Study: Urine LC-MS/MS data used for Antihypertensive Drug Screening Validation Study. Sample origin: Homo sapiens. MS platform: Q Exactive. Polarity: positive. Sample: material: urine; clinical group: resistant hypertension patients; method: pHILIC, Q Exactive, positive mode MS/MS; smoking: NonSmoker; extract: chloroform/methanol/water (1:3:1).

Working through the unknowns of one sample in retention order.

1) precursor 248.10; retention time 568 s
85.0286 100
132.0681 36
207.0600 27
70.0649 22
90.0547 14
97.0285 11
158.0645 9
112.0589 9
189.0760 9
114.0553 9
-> Small ions: 114.0553 C5H8NO2+, 97.0285 C5H5O2+, 90.0547 C3H8NO2+, 85.0286 C4H5O2+, 70.0649 C4H8N+.

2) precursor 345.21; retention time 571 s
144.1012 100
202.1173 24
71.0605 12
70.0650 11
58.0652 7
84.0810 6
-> Small ions: 84.0810 C5H10N+, 71.0605 C3H7N2+, 70.0650 C4H8N+, 58.0652 C3H8N+.

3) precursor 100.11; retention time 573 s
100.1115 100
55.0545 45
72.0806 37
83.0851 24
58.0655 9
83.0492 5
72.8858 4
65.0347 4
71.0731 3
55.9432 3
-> Small ions: 83.0851 C6H11+, 72.0806 C4H10N+.

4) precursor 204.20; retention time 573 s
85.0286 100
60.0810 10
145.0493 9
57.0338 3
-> Unknown.

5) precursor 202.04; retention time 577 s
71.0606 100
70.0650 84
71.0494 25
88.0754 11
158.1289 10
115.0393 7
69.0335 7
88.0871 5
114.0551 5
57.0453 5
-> Small ions: 71.0606 C3H7N2+, 71.0494 C4H7O+.

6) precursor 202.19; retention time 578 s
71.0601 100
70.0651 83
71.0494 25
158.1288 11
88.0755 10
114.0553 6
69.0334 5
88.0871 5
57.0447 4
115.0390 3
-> Small ions: 158.1288 C7H16N3O+, 88.0871 C3H10N3+, 88.0755 C4H10NO+, 71.0601 C3H7N2+, 71.0494 C4H7O+, 70.0651 C4H8N+.

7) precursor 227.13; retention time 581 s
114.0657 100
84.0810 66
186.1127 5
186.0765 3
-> The ion at 114.0657 would be the monomer if this is a proton-bound dimer. Small ions: 84.0810 C5H10N+.

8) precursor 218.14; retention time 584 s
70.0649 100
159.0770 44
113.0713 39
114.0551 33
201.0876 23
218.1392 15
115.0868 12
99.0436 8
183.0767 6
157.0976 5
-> Small ions: 114.0551 C5H8NO2+, 70.0649 C4H8N+.
